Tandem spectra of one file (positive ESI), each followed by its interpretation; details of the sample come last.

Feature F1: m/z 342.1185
57.070 15 C4H9+
74.097 100 C4H12N+
110.060 6 C6H8NO+
124.076 7 C7H10NO+
135.080 6
151.074 6
161.059 8
161.096 7 C11H13O+
163.111 6
166.049 7
181.086 7 C10H13O3+
189.090 6
192.106 7
222.076 8 C11H12NO4+
234.113 12 C13H16NO3+
236.091 8
246.076 7 C13H12NO4+ loss of C2H8O4
260.093 8 C14H14NO4+ loss of CH6O4
261.075 7
264.086 12
278.104 19 C14H16NO5+ loss of CH2O2 + H2O
279.123 6
289.798 6
306.098 14 C15H16NO6+ loss of 2 H2O
307.080 9
307.120 9
324.107 18
325.093 7 C15H17O8+ loss of NH3
Result: Likely formula C15H19NO8 ([M+H]+, ion C15H20NO8+). Retention time: 138 s.

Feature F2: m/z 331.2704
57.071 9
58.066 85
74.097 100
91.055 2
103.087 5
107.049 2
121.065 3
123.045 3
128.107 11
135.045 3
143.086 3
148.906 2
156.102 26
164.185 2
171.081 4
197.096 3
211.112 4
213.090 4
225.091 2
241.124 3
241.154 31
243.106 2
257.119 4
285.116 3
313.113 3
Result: By mass alone: 156.102 C8H14NO2+, 128.107 C7H14NO+, 103.087 C4H11N2O+, 74.097 C4H12N+. Retention time: 139 s.

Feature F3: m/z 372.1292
54.957 3
57.071 10 C4H9+
59.050 4
74.097 100 C4H12N+
91.058 5
101.060 15 C5H9O2+
124.076 3
150.056 3
191.108 3
221.279 11
227.070 3
235.108 3
291.085 5
309.097 4
319.082 4 C16H15O7+ loss of 2 H2O + NH3
337.090 5
337.131 5
Result: Ion formula probably C16H22NO9+. Retention time: 140 s.

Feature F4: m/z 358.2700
57.071 5 C4H9+
69.070 8 C5H9+
74.097 62 C4H12N+
93.068 3
96.081 16 C6H10N+
97.065 4
105.916 3
113.107 3
114.092 100 C6H12NO+
115.075 3
123.080 2
132.102 15 C6H14NO2+
152.070 3
163.075 3
209.165 12 C12H21N2O+
220.103 3
227.176 26 C12H23N2O2+
228.159 64 C12H22NO3+
231.101 3
234.076 4
245.186 45 C12H25N2O3+
265.157 3
295.118 3
322.247 6
340.260 14 C18H34N3O3+ loss of H2O
341.243 21
358.269 93 precursor
Result: [M+H]+ of C18H35N3O4; best candidate, uncertain: 6-[6-(6-aminohexanoylamino)hexanoylamino]hexanoic acid, NCCCCCC(=O)NCCCCCC(=O)NCCCCCC(=O)O. Retention time: 140 s.
Possible structures for C18H35N3O4 [M+H]+ (probability): 6-[6-(6-aminohexanoylamino)hexanoylamino]hexanoic acid, NCCCCCC(=O)NCCCCCC(=O)NCCCCCC(=O)O (0.70); something else (0.30)

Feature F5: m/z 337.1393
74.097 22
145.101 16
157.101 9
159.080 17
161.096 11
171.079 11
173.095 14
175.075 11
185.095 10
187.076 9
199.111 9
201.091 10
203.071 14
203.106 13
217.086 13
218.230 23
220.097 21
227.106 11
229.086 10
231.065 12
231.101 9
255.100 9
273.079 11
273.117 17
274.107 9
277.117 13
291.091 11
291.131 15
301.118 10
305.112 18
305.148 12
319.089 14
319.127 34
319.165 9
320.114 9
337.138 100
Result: Mass differences fit NH3 to 320.114. By mass alone: 74.097 C4H12N+. Retention time: 141 s.

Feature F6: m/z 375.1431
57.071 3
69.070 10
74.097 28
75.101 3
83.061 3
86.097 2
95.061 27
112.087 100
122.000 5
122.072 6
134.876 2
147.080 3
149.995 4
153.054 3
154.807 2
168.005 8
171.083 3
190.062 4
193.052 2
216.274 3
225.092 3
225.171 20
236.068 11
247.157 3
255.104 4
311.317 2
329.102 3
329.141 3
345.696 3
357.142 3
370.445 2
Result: By mass alone: 122.072 C6H8N3+, 112.087 C5H10N3+, 95.061 C5H7N2+, 74.097 C4H12N+, 69.070 C5H9+. Retention time: 141 s.

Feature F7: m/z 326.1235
57.071 15 C4H9+
58.066 9 C3H8N+
74.097 100 C4H12N+
86.061 28 C4H8NO+
98.060 8 C5H8NO+
105.070 8 C8H9+
124.076 11 C7H10NO+
126.092 32 C7H12NO+
137.060 8 C8H9O2+
138.091 8 C8H12NO+
154.087 14 C8H12NO2+
168.139 9
173.096 7 C12H13O+
175.077 8 C11H11O2+
178.086 7 C10H12NO2+
191.106 7
196.133 39 C11H18NO2+
204.101 7
218.118 8 C13H16NO2+
218.236 39
220.098 9 C12H14NO3+
224.129 43 C12H18NO3+
234.113 11 C13H16NO3+ loss of C2H4O4
236.093 8 C12H14NO4+ loss of C3H6O3
241.155 24
244.096 9
248.091 10
262.108 17 C14H16NO4+ loss of CH2O2 + H2O
266.105 10
266.140 10
280.085 8
280.119 18 C14H18NO5+ loss of CH2O2
290.100 11
308.078 10
308.114 30 C15H18NO6+ loss of H2O
326.122 27 precursor
Result: Likely formula C15H19NO7 ([M+H]+, ion C15H20NO7+). Retention time: 141 s.

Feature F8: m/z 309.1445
69.034 12 C4H5O+
74.097 11 C4H12N+
107.086 8 C8H11+
111.044 9 C6H7O2+
119.086 10 C9H11+
124.076 11 C7H10NO+
126.092 9 C7H12NO+
129.070 8 C10H9+
133.102 8 C10H13+
135.081 12 C9H11O+
138.091 8 C8H12NO+
145.101 11 C11H13+
147.080 8 C10H11O+
147.092 11 C9H11N2+
149.060 9 C9H9O2+
159.080 10 C11H11O+
161.060 8 C10H9O2+
173.096 11 C12H13O+
175.074 12
175.111 9
189.092 14 C12H13O2+
203.071 12 C12H11O3+
217.086 17 C13H13O3+ loss of C2H8N2O2
217.123 10 C14H17O2+ loss of CH4N2O3
220.098 12 C12H14NO3+ loss of C3H7NO2
227.106 9
245.081 11 C14H13O4+ loss of CH8N2O
247.145 8 C14H19N2O2+ loss of CH2O3
263.095 16
263.138 13
265.154 12
273.079 8
291.094 21
291.133 49
292.118 9 C15H18NO5+ loss of NH3
309.144 100 precursor
Result: Likely formula C15H20N2O5 ([M+H]+, ion C15H21N2O5+). Retention time: 142 s.

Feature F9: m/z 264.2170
51.060 4
57.070 7 C4H9+
74.097 100 C4H12N+
136.076 5
149.108 10
204.102 9
218.081 9
218.118 6
218.154 4
219.128 19
232.096 10
236.126 4
246.077 7
246.113 9
Result: Ion formula probably C13H30NO4+. Retention time: 142 s.

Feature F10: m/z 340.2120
57.071 2 C4H9+
74.097 28 C4H12N+
82.065 1 C5H8N+
95.086 1 C7H11+
96.081 2 C6H10N+
107.086 2 C8H11+
110.060 2 C6H8NO+
124.076 2 C7H10NO+
133.101 1 C10H13+
145.101 2 C11H13+
159.117 1 C12H15+
166.087 1 C9H12NO2+
189.092 2
190.087 1
192.104 2
220.099 1
222.151 1
230.083 2
248.093 2
250.108 2
258.117 1
262.074 2
264.160 12 C15H22NO3+ loss of C3H8O2
276.089 3
276.124 3
276.199 1
282.171 10 C15H24NO4+ loss of C3H6O
294.096 2
303.320 1
304.083 1
304.119 1
322.093 4
322.129 2
322.202 2 C18H28NO4+ loss of H2O
323.121 2
340.213 100 precursor
Result: Ion formula probably C18H30NO5+. Retention time: 142 s.

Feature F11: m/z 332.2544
57.070 11 C4H9+
74.060 3
74.097 100 C4H12N+
100.076 4
114.092 47 C6H12NO+
128.070 7 C6H10NO2+
147.080 3
149.059 3
163.073 3
188.103 3
214.144 5 C11H20NO3+
223.843 4
224.128 4
240.100 4
242.138 11
259.165 9 C12H23N2O4+ loss of C4H11N
266.329 3
279.087 3
303.337 3
315.169 4
Result: Ion formula probably C16H34N3O4+. Retention time: 143 s.

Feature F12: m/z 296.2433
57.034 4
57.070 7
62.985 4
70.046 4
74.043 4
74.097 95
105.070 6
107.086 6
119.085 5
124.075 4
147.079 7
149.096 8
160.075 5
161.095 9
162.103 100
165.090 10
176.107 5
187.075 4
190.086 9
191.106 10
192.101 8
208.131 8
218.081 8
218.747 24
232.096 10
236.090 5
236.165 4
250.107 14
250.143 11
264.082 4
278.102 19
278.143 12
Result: By mass alone: 74.097 C4H12N+, 57.070 C4H9+. Retention time: 145 s.

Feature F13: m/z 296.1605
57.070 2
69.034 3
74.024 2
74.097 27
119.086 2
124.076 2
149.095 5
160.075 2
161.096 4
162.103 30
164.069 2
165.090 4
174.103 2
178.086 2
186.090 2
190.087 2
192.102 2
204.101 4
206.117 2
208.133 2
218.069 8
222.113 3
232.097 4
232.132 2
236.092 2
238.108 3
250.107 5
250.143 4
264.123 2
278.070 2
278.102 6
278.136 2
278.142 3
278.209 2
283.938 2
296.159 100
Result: Candidate ion formulas, none certain: C14H22N3O4+, score 0.52. If right, neutral C14H21N3O4, [M+H]+. Assuming C14H22N3O4+: fragment formulas: 238.108 C12H16NO4+, 236.092 C12H14NO4+, 232.097 C13H14NO3+, 222.113 C12H16NO3+, 208.133 C12H18NO2+, 192.102 C11H14NO2+, 190.087 C11H12NO2+, 178.086 C10H12NO2+, 174.103 C10H12N3+, 162.103 C9H12N3+, 161.096 C11H13O+, 160.075 C10H10NO+, 124.076 C7H10NO+, 119.086 C9H11+, 74.097 C4H12N+, 74.024 C2H4NO2+, 69.034 C4H5O+, 57.070 C4H9+. Retention time: 145 s.

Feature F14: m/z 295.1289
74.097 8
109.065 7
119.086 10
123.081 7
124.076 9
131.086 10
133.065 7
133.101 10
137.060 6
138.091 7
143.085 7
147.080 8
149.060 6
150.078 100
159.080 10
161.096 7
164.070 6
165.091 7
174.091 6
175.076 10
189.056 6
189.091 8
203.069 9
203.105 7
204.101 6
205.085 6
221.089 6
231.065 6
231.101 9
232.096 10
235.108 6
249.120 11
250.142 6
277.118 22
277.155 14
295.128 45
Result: Ion formula probably C14H19N2O5+. Retention time: 146 s.

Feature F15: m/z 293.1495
119.086 4 C9H11+
123.080 5
129.070 4 C10H9+
131.086 6 C10H11+
133.102 6 C10H13+
143.086 5 C11H11+
145.101 8 C11H13+
147.080 6 C10H11O+
157.101 5 C12H13+
159.080 11 C11H11O+
159.117 7 C12H15+
161.096 7 C11H13O+
163.076 4 C10H11O2+
173.059 6 C11H9O2+
173.096 10 C12H13O+
176.107 5 C11H14NO+
187.075 9 C12H11O2+
191.069 5
195.113 13 C10H15N2O2+ loss of C5H6O2
201.091 9 C13H13O2+ loss of C2H8N2O2
204.102 7 C12H14NO2+ loss of C3H7NO2
205.087 5 C12H13O3+ loss of C3H8N2O
217.996 17
231.111 6
247.103 9
247.145 7 C14H19N2O2+ loss of CH2O2
248.091 8
248.128 11
261.089 5
261.123 12
265.154 25
275.100 15
275.139 21 C15H19N2O3+ loss of H2O
276.087 4
276.122 5
293.150 100 precursor
Result: Ion formula probably C15H21N2O4+. Retention time: 147 s.

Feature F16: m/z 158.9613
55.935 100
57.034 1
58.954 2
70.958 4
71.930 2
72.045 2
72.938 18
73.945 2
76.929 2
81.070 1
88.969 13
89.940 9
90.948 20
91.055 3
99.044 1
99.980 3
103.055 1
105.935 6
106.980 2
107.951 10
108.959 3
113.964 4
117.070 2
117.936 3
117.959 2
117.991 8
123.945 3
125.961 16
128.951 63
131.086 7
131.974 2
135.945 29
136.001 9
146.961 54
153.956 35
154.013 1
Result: Reads as inorganic or metal-containing ion. Retention time: 148 s.

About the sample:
Source given for the study: environmental samples
MS platform: Q Exactive
Preparation in this study: PPL solid-phase extraction of seawater DOM; stored at -80 C for two months; untargeted LC-MS/MS in positive mode on Q Exactive.
Setting: CTD cast seawater
Method: LC-MS/MS positive mode, Q Exactive
Material: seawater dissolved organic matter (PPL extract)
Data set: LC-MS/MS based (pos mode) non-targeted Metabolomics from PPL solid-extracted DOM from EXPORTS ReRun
Tags: dom, EXPORTS, Marine Metabolomics
MassIVE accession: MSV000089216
